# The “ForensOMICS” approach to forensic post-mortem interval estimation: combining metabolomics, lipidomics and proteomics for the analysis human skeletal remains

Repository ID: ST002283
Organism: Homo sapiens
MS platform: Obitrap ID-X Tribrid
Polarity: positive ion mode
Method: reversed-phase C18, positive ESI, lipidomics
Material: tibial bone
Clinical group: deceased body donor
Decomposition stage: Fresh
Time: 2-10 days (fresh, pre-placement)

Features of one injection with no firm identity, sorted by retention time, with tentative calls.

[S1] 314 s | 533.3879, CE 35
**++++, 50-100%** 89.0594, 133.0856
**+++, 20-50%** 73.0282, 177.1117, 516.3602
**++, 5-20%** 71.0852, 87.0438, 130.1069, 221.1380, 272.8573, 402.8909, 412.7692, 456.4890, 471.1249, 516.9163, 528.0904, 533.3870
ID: Precursor loses NH3 to 516.3602. Small ions: 89.0594 C4H9O2+, 87.0438 C4H7O2+, 73.0282 C3H5O2+, 71.0852 C5H11+. Commonly read as 89.0594 (polyethylene glycol unit), though other structures fit. The spectrum may be mixed.

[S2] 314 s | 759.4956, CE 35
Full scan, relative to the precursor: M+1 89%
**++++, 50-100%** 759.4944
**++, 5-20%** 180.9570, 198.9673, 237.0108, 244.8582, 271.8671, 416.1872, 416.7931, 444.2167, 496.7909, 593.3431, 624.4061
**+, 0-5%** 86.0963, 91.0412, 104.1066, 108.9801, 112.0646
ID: Small ions: 104.1066 C5H14NO+, 86.0963 C5H12N+. Commonly read as 104.1066 (choline), 86.0963 (leucine or isoleucine immonium), though other structures fit.

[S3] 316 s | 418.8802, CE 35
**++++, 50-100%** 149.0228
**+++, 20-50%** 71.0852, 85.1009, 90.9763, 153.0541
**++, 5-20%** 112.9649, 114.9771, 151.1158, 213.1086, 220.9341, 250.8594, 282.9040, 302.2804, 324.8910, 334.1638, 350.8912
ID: Small ions: 153.0541 C8H9O3+, 85.1009 C6H13+, 71.0852 C5H11+. The spectrum may be mixed.

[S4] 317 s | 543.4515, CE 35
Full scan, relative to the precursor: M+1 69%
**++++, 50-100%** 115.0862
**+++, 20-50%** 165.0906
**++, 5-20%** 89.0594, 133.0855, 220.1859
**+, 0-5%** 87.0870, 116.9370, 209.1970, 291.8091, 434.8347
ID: Tentative formulas, best first: C34H59N2O3+ 0.77. If right, neutral C34H58N2O3, [M+H]+. If C34H59N2O3+: fragment formulas: 165.0906 C10H13O2+, 115.0862 C5H11N2O+.

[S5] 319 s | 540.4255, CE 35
**++++, 50-100%** 89.0594, 133.0855, 165.0906 [C10H13O2+], 191.1061 [C12H15O2+], 327.2007
**+++, 20-50%** 103.0386 [C4H7O3+], 211.0960 [C11H15O4+], 235.0958 [C13H15O4+], 241.2156 [C15H29O2+], 253.1065 [C13H17O5+], 271.1170 [C13H19O6+]
**++, 5-20%** 71.0852 [C5H11+], 85.1009 [C6H13+], 87.0438 [C4H7O2+], 131.0852 [C10H11+], 149.0956 [C10H13O+], 177.1115, 189.0904 [C12H13O2+], 207.1012 [C12H15O3+], 209.1165 [C12H17O3+], 341.1799, 523.3837
ID: Tentative composition C31H58NO6+. This spectrum alone may not be enough to confirm it. The spectrum may be mixed.

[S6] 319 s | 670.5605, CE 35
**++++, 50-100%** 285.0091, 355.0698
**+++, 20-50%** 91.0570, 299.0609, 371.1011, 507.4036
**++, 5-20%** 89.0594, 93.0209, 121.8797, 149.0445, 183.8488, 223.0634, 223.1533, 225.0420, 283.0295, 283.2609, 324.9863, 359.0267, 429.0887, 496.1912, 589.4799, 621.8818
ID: Reads as siloxane background ion. The spectrum may be mixed.

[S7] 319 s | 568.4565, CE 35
**++++, 50-100%** 89.0594, 133.0855
**+++, 20-50%** 73.0282 [C3H5O2+], 177.1120, 221.1382
**++, 5-20%** 82.1144, 85.1009 [C6H13+], 87.0439 [C4H7O2+], 97.1010 [C7H13+], 102.0674, 117.0907 [C6H13O2+], 140.0815, 184.9274, 206.8747, 313.3108, 330.0282, 468.3637, 516.6715
ID: Tentative composition C33H62NO6+. This spectrum alone may not be enough to confirm it. The spectrum may be mixed.

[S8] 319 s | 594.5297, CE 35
**++++, 50-100%** 89.0594, 133.0855
**+++, 20-50%** 85.1009 [C6H13+], 177.1118
**++, 5-20%** 87.0438 [C4H7O2+], 90.0628, 117.0906 [C6H13O2+], 134.0890, 165.0907 [C10H13O2+], 178.1156, 221.1384, 269.2837 [C18H37O+], 315.2099, 327.3249, 357.2784
**+, 0-5%** 99.1165 [C7H15+]
ID: C33H72NO7+; most likely C33H68O7 as [M+NH4]+. No structure assigned. Class: Organooxygen compounds. The spectrum may be mixed.
Candidates for C33H68O7 [M+NH4]+, with the chance of each: 20% CCCCCCCCCCCCCCCCCCCCCOCCOCCOCCOCCOCCOCCO (in silico); 80% not listed

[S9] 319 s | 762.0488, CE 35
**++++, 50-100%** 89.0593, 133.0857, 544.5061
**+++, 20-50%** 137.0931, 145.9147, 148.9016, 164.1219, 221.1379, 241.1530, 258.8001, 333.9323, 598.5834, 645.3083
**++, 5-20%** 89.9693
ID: Small ions: 89.0593 C4H9O2+. Commonly read as 89.0593 (polyethylene glycol unit), though other structures fit. The spectrum may be mixed.

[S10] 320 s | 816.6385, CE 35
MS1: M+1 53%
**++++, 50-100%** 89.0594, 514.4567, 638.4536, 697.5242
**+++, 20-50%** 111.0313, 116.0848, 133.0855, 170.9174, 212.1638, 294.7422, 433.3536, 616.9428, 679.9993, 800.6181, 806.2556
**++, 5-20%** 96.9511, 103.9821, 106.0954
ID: Tentative composition C42H90NO13+. This scan alone may not settle the call. Some main peaks are unassigned, so the spectrum may be mixed.

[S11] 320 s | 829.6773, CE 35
**++++, 50-100%** 184.0728 [C5H15NO4P+]
**++, 5-20%** 124.9993 [C2H6O4P+], 552.8067, 687.8378
**+, 0-5%** 88.1233, 130.9696, 283.9309, 372.9176, 509.8170, 811.6757
ID: Likely the lipid SM 42:2;O3 (C47H93N2O7P, [M+H]+). This scan alone may not settle the call.

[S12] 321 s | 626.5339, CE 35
**++++, 50-100%** 89.0595, 133.0857, 283.2627 [C18H35O2+], 573.4857 [C37H65O4+ (2 H2O + NH3 lost)]
**+++, 20-50%** 135.1170 [C10H15+], 169.0978, 170.0571 [C8H10O4+•], 239.2447, 240.0086, 339.2883 [C21H39O3+]
ID: C37H72NO6+; most likely C37H68O6 as [M+NH4]+. No structure assigned. This scan alone may not settle the call. The spectrum may be mixed.

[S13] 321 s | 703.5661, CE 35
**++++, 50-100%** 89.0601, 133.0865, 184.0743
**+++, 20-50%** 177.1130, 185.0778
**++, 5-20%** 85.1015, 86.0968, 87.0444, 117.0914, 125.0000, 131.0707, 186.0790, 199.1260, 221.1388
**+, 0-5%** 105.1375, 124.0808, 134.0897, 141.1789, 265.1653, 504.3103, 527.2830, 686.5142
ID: Tentatively the lipid SM 34:2;O2 (C39H77N2O6P, [M+H]+). The selected precursor is its M+2 isotope peak. The spectrum may be mixed.

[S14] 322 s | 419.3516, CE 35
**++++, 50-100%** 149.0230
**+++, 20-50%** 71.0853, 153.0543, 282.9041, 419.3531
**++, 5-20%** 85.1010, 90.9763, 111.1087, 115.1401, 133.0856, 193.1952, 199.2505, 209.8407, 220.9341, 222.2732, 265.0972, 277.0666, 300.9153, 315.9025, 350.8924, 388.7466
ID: Tentative composition C27H47O3+. This scan alone may not settle the call. The spectrum may be mixed.

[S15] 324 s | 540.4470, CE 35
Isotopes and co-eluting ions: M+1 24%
**++++, 50-100%** 89.0594, 133.0856
**+++, 20-50%** 71.0853 [C5H11+], 80.0499, 101.0592 [C5H9O2+], 102.9551, 103.9280, 134.0892, 325.6737, 430.9094
ID: Tentative composition C28H62NO8+.

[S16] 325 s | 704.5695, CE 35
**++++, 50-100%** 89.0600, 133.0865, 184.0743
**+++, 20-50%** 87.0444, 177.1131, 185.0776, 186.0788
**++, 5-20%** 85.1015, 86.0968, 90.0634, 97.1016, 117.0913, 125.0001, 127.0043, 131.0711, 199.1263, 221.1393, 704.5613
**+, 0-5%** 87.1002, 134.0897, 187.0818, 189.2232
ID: Small ions: 117.0913 C6H13O2+, 89.0600 C4H9O2+, 87.0444 C4H7O2+, 86.0968 C5H12N+, 85.1015 C6H13+. Commonly read as 89.0600 (polyethylene glycol unit), though other structures fit. The spectrum may be mixed.

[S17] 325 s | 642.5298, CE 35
**++++, 50-100%** 89.0594, 133.0855, 313.2734 [C19H37O3+]
**+++, 20-50%** 85.1009 [C6H13+], 87.0439 [C4H7O2+], 95.0852 [C7H11+], 103.0388 [C4H7O3+], 177.1118, 241.2157 [C15H29O2+], 262.2523 [C18H32N+], 415.2533, 467.3719 [C28H51O5+], 507.4030, 642.5234 [C37H72NO7+ (precursor)]
**++, 5-20%** 109.1010 [C8H13+], 261.2203 [C18H29O+], 312.1305, 374.6913, 573.4883, 597.4602, 599.1275, 611.4412
ID: Tentative composition C37H72NO7+. This scan alone may not settle the call. The spectrum may be mixed.

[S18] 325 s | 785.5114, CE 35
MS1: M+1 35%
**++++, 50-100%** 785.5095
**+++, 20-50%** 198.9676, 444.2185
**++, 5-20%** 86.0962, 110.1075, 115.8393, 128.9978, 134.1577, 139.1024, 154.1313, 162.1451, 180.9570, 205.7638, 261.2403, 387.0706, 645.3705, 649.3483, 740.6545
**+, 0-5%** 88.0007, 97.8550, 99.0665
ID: Small ions: 99.0665 C3H7N4+, 86.0962 C5H12N+. Commonly read as 86.0962 (leucine or isoleucine immonium), though other structures fit.

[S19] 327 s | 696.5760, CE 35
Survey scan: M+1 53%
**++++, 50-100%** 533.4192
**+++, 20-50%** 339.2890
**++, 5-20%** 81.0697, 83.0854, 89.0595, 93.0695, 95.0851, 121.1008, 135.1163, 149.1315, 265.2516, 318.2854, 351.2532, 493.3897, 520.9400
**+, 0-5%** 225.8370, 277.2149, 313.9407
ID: Tentative composition C41H78NO7+. This scan alone may not settle the call. Some main peaks are unassigned, so the spectrum may be mixed.

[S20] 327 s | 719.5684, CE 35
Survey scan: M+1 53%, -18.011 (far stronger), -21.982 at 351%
**++++, 50-100%** 184.0742 [C12H10NO+]
**++, 5-20%** 86.0966 [C5H12N+], 89.0600, 125.0002 [C2H6O4P+]
**+, 0-5%** 133.0865, 139.9477, 142.0806, 282.2805
ID: C39H80N2O7P+; most likely C39H79N2O7P as [M+H]+. No structure assigned.

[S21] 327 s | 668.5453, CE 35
**++++, 50-100%** 89.0594, 339.2889 [C21H39O3+], 533.4191
**+++, 20-50%** 81.0696 [C6H9+], 95.0852 [C7H11+], 133.0856, 177.1119, 335.2579 [C21H35O3+], 493.3884 [C30H53O5+], 599.5029, 617.5126
**++, 5-20%** 79.0539 [C6H7+], 83.0852 [C6H11+], 85.1009 [C6H13+], 87.0438 [C4H7O2+], 93.0696 [C7H9+], 109.1008 [C8H13+], 121.1009 [C9H13+], 135.1162 [C10H15+], 149.1319 [C11H17+], 261.2205 [C18H29O+], 265.2527 [C18H33O+]
ID: Tentative composition C39H74NO7+. This scan alone may not settle the call. The spectrum may be mixed.

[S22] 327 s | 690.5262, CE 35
**++++, 50-100%** 89.0594, 133.0855
**+++, 20-50%** 87.0438 [C4H7O2+], 177.1117
**++, 5-20%** 85.1009 [C6H13+], 90.0628, 102.0674, 117.0908 [C6H13O2+], 131.0697 [C6H11O3+], 134.0890, 178.1150, 219.1224 [C10H19O5+], 221.1377, 260.1691, 313.3087 [C20H41O2+], 444.1357, 544.1489, 690.5212 [C39H73NNaO7+ (precursor)]
**+, 0-5%** 97.1010 [C7H13+], 235.1484, 242.7817, 442.4582
ID: Tentative composition C39H73NNaO7+. Another ion of the same compound would help confirm this. The spectrum may be mixed.
